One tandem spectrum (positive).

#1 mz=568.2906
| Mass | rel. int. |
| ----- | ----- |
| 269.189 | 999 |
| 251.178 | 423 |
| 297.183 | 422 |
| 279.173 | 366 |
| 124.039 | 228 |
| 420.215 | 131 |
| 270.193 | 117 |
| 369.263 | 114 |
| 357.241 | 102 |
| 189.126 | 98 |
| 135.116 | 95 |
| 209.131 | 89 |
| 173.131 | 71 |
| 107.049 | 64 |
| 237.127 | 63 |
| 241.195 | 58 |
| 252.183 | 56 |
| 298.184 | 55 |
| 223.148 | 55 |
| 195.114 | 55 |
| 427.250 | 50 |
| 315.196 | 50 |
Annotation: By mass alone: 173.131 C13H17+, 135.116 C10H15+, 124.039 C6H6NO2+. Tentative formulas, best first: C27H47NNaO8S+ 0.08. RT = 362 s

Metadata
Organism: Euphorbia myrsinites
Instrument: Maxis II q-TOF
Study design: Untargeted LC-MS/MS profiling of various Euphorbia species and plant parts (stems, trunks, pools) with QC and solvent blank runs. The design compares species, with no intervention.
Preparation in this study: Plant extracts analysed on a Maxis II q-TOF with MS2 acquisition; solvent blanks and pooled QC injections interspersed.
Title: Various plant parts
